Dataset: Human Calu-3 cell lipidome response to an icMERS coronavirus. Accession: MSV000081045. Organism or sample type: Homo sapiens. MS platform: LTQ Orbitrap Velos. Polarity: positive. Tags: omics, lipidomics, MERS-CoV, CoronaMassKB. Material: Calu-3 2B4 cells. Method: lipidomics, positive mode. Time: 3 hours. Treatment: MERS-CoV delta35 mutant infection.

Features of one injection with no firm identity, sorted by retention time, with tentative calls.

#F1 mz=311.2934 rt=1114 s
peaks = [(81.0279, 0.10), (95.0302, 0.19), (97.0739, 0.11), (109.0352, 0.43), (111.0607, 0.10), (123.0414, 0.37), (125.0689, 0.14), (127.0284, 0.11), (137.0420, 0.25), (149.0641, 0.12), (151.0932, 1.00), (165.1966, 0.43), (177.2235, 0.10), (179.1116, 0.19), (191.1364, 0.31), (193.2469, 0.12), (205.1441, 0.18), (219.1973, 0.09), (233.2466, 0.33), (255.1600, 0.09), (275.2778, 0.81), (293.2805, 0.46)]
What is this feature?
Ion formula probably C20H39O2+. Much of the strong signal is not assigned to this ion.

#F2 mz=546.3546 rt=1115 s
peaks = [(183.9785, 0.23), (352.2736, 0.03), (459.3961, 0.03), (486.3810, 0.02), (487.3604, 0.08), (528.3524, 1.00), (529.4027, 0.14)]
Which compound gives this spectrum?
Ion formula probably C28H53NO7P+. Much of the strong signal is not assigned to this ion.

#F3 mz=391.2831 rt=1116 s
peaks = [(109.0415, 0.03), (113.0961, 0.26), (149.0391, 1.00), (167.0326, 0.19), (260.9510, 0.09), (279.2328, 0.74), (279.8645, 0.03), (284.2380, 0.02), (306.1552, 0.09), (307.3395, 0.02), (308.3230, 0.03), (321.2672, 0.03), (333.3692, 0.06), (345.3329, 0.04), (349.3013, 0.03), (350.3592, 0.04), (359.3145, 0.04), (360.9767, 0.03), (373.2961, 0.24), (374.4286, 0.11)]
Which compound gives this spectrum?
Ion formula probably C24H39O4+.

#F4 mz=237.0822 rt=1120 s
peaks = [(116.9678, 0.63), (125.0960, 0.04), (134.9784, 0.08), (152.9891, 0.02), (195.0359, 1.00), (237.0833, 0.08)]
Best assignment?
Probably not a sample metabolite as such: calcium adduct ion, CaC8H21O3S+.

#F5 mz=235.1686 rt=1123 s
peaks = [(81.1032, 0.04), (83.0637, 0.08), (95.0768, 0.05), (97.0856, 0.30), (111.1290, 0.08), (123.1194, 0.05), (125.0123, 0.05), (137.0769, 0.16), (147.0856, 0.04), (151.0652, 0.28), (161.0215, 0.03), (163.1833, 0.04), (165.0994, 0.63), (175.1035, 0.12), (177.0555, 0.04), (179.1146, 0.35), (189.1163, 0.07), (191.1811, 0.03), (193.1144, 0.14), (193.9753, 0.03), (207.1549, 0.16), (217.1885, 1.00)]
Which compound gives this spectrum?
Composition C15H23O2+; not identified further. A better scan would help confirm this. Much of the strong signal is not assigned to this ion.

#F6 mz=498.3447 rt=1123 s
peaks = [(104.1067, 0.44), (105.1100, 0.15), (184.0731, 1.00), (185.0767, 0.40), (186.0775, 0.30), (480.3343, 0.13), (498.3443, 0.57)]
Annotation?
Ion formula probably C24H51NO7P+. The selected precursor is its M+2 isotope peak.

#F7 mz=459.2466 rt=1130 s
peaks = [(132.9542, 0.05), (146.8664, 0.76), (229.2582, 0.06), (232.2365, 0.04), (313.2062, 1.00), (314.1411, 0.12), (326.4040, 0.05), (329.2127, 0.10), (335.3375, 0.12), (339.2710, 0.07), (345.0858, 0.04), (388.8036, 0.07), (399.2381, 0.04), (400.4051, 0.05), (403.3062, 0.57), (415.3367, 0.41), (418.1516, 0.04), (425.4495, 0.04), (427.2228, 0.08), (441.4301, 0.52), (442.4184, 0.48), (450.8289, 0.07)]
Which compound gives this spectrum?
Ion formula probably C21H41NaO7P+. A better scan would help confirm this. Much of the strong signal is not assigned to this ion.

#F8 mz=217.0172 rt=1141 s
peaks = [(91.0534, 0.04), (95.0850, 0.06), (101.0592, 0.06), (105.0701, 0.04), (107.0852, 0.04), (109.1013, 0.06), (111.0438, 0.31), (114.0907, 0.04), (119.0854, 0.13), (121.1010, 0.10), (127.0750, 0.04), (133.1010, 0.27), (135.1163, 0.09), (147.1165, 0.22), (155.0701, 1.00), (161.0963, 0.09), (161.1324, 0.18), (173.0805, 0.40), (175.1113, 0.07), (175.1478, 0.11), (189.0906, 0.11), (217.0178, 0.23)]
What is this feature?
By mass alone: 111.0438 C6H7O2+.

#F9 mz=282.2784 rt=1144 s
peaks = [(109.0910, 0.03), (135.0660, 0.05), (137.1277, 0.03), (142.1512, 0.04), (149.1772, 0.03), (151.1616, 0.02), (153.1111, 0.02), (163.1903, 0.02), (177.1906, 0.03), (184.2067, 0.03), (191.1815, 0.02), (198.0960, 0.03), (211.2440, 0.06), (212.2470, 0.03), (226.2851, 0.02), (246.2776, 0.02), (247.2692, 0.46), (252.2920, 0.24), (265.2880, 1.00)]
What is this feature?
Ion formula probably C18H36NO+. Much of the strong signal is not assigned to this ion.

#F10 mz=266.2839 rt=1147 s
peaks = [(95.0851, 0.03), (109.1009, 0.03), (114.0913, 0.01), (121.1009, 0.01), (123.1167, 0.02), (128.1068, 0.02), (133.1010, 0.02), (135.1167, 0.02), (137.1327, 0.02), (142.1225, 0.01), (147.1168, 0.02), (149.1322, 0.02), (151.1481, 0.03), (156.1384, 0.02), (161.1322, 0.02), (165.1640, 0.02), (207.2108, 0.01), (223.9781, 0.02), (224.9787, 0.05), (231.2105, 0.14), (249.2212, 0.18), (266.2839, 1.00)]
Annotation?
Ion formula probably C18H36N+. A better scan would help confirm this.

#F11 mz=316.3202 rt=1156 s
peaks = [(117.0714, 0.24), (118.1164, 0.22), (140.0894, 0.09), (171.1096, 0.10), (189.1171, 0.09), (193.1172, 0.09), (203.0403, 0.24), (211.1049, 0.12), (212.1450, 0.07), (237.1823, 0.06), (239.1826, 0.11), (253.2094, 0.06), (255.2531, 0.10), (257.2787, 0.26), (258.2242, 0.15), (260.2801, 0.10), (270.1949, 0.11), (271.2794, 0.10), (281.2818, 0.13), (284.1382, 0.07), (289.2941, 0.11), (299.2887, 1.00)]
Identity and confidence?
Ion formula probably C19H42NO2+. Much of the strong signal is not assigned to this ion.

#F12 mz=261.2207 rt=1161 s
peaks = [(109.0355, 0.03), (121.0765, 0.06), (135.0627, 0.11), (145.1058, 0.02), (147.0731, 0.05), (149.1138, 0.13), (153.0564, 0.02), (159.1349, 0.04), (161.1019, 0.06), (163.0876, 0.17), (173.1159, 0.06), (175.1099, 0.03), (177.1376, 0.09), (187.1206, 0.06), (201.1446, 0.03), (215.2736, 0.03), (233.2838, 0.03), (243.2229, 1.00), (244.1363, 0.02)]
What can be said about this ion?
Ion formula probably C18H29O+. A better scan would help confirm this. Much of the strong signal is not assigned to this ion.

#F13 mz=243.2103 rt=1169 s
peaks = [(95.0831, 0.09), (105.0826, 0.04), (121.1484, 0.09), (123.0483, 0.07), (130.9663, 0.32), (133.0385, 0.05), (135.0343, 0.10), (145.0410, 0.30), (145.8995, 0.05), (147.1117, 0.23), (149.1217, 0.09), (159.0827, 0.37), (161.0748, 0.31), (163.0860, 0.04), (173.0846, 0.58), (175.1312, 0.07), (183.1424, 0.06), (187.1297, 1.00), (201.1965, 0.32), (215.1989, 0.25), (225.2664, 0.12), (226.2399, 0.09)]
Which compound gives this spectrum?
Composition C18H27+; not identified further. A better scan would help confirm this. Much of the strong signal is not assigned to this ion.

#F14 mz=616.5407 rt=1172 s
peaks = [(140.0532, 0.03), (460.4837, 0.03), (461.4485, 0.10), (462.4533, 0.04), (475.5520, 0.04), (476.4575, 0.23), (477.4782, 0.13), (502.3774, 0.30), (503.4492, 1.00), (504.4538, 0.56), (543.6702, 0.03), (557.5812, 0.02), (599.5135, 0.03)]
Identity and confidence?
Ion formula probably C36H72NO6+. The selected precursor is its M+2 isotope peak.

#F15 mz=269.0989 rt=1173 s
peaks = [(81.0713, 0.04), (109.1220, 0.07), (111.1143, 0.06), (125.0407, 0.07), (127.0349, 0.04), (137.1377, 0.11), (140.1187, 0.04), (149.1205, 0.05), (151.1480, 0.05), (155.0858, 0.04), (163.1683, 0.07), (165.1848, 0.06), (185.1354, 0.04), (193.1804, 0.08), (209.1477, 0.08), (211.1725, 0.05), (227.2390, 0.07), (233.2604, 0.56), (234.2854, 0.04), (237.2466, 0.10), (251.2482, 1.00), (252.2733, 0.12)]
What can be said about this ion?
Ion formula probably C17H17OS+. A better scan would help confirm this. Much of the strong signal is not assigned to this ion.

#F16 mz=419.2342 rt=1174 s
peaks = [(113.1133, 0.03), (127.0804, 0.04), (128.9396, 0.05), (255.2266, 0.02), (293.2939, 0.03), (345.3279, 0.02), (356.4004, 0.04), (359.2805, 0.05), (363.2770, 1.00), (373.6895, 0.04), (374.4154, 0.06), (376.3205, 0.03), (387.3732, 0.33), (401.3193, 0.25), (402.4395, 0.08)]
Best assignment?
Composition C24H36O4P+; not identified further. A better scan would help confirm this. Much of the strong signal is not assigned to this ion.

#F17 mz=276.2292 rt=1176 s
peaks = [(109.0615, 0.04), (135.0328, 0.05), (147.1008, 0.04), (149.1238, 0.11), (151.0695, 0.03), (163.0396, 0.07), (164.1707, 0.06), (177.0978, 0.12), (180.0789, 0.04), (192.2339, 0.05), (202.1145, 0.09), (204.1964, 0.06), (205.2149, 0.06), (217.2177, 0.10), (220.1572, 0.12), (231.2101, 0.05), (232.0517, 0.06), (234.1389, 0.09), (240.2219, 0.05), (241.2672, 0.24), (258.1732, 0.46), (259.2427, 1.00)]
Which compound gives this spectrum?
Composition C16H31NNaO+; not identified further. Another ion of the same compound would help confirm this. Much of the strong signal is not assigned to this ion.

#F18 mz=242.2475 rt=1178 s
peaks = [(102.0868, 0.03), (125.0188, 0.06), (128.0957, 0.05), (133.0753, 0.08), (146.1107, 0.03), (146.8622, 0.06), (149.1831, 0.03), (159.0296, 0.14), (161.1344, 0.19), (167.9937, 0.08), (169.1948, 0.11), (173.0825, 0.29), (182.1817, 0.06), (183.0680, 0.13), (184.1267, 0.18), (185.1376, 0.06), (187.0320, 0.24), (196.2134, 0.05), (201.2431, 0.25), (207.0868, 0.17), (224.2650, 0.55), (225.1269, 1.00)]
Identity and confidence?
Ion formula probably C15H32NO+. A better scan would help confirm this. Much of the strong signal is not assigned to this ion.

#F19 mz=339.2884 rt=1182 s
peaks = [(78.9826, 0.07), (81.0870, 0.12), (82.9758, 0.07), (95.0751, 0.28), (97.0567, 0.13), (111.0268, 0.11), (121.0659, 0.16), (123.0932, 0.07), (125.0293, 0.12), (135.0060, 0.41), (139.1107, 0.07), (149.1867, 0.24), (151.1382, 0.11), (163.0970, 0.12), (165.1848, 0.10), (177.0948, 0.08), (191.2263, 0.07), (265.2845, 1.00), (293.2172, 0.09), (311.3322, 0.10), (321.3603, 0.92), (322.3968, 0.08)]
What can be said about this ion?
Composition C21H39O3+; not identified further. A better scan would help confirm this. Much of the strong signal is not assigned to this ion.

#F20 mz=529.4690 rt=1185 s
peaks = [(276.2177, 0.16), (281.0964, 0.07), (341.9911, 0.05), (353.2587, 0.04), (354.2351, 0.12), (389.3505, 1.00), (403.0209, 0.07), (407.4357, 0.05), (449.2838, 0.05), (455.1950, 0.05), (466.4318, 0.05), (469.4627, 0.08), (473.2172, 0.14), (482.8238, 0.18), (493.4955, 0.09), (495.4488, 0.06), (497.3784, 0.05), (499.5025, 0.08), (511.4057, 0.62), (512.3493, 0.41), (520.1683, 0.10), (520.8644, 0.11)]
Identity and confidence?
Ion formula probably C32H62N2NaO2+. Another ion of the same compound would help confirm this. Much of the strong signal is not assigned to this ion.

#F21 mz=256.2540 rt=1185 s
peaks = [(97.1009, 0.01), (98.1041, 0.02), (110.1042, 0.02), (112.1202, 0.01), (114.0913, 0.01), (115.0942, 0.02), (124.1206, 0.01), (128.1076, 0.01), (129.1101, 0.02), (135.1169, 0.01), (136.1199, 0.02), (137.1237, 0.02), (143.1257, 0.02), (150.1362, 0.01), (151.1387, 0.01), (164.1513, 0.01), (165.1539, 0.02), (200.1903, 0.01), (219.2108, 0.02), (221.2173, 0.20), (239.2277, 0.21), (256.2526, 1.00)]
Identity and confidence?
Neutral losses: NH3 to 239.2277, H2O + NH3 to 221.2173.

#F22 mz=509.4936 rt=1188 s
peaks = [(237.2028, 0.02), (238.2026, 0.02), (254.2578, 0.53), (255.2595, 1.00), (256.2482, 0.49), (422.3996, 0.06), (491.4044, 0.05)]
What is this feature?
Ion formula probably C32H63N2O2+. The selected precursor is its M+2 isotope peak.
